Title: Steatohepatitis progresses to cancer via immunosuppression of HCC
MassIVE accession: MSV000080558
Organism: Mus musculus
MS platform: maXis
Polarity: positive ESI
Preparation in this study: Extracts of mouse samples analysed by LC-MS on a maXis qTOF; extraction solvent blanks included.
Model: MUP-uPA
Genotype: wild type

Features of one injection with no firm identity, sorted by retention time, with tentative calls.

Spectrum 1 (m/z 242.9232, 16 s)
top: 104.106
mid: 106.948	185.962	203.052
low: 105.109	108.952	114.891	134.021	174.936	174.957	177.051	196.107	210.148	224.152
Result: Likely inorganic or metal-containing ion. A better scan would help confirm this.

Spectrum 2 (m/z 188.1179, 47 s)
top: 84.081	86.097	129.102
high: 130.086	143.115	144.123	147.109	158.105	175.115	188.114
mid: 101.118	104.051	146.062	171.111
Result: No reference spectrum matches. No confident formula.

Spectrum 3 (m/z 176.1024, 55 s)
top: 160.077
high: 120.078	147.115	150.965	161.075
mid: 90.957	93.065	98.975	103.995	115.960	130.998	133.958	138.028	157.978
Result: Tentative composition C6H14N3O3+. A better scan would help confirm this. Much of the strong signal is not assigned to this ion.

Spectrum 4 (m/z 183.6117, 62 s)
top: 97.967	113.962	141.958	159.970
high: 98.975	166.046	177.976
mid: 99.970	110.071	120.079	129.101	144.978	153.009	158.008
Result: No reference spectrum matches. No confident formula.

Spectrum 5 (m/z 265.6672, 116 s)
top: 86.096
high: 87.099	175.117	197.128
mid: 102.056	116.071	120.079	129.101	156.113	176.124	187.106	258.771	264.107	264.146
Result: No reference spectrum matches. No confident formula.

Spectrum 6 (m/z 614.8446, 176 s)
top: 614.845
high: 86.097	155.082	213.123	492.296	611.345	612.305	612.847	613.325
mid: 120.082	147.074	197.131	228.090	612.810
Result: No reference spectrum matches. No confident formula. Low-mass fragments fit 147.074 C5H11N2O3+, 86.097 C5H12N+. Commonly read as 86.097 (leucine or isoleucine immonium), though other structures fit.

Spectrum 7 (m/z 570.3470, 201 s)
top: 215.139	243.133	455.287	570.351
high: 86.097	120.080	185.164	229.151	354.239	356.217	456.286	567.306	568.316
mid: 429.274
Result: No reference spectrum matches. No confident formula. Low-mass fragments fit 120.080 C8H10N+, 86.097 C5H12N+. Commonly read as 120.080 (phenylalanine immonium), 86.097 (leucine or isoleucine immonium), though other structures fit.

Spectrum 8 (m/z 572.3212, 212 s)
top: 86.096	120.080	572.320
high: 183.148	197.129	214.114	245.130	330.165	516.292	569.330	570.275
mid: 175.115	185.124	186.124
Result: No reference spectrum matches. No confident formula. Low-mass fragments fit 86.096 C5H12N+. Commonly read as 86.096 (leucine or isoleucine immonium), though other structures fit.

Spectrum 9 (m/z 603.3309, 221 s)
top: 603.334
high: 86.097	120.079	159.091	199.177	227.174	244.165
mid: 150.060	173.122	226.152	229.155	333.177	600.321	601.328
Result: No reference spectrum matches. No confident formula. Low-mass fragments fit 86.097 C5H12N+. Commonly read as 86.097 (leucine or isoleucine immonium), though other structures fit.

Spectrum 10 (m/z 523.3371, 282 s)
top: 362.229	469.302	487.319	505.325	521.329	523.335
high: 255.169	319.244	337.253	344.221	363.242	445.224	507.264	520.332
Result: Tentative composition C28H47N2O7+.
Assigned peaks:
255.169 C13H23N2O3+
319.244 C17H35O5+
337.253 C17H37O6+
344.221 C21H30NO3+
362.229 C21H32NO4+
469.302 C28H41N2O4+ loss of 3 H2O
505.325 C28H45N2O6+ loss of H2O
523.335 C28H47N2O7+ precursor

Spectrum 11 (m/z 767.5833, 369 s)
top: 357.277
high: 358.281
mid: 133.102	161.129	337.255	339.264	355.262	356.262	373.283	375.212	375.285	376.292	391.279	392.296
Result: [M+H]+ of C48H78O7; a weak lead is CC(CCC(=O)OC1CCC2(C)C(C1)CC(O)C1C2CCC2(C)C(C(C)CCC(=O)O)CCC12)C1CCC2C3C(O)CC4CC(O)CCC4(C)C3CCC12C or something close to it. Likely class: Steroids and steroid derivatives.
Assigned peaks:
133.102 C10H13+
337.255 C17H37O6+
339.264 C24H35O+
355.262 C24H35O2+
357.277 C24H37O2+
373.283 C28H37+
375.212 C22H31O5+
375.285 C24H39O3+
391.279 C24H39O4+

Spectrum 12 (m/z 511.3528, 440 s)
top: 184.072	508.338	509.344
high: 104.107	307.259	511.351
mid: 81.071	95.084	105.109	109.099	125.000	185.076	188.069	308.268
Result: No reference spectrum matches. No confident formula. Low-mass fragments fit 104.107 C5H14NO+, 81.071 C6H9+. Commonly read as 104.107 (choline), though other structures fit.

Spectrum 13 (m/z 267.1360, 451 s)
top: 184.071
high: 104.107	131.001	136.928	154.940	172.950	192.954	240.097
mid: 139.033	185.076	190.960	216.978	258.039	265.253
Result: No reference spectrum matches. No confident formula. Low-mass fragments fit 104.107 C5H14NO+. Commonly read as 104.107 (choline), though other structures fit.

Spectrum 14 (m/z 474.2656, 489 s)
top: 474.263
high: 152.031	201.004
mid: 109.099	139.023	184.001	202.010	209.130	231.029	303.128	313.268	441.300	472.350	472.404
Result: Tentative composition C25H41NNaO4S+. A better scan would help confirm this.

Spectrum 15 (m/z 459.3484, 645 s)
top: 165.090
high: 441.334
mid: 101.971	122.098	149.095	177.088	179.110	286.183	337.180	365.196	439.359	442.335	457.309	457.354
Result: Ion formula C29H47O4+; adduct and structure open. A better scan would help confirm this.
Assigned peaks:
149.095 C10H13O+
165.090 C10H13O2+
177.088 C11H13O2+
441.334 C29H45O3+ loss of H2O

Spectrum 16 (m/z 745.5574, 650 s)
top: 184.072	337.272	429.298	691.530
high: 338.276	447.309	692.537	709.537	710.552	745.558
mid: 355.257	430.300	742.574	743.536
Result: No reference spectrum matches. No confident formula. Mass differences fit 2 H2O to 709.537.

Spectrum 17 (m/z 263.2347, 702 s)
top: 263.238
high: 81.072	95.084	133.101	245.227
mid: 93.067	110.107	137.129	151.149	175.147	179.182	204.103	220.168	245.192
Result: Tentative composition C18H31O+. May be an in-source fragment.

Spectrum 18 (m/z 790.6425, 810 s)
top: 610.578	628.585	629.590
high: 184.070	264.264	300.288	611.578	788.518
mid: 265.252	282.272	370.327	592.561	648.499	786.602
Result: Likely the lipid HexCer 38:0;O4 (C44H87NO10, [M+H]+).
Assigned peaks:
265.252 C18H33O+
300.288 C18H38NO2+
370.327 C22H44NO3+
592.561 C38H74NO3+
610.578 C38H76NO4+
611.578 C42H75O2+
628.585 C38H78NO5+
648.499 C35H70NO9+

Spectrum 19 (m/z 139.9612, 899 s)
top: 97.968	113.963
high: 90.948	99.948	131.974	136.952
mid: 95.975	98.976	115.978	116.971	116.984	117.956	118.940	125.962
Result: Likely inorganic or metal-containing ion.
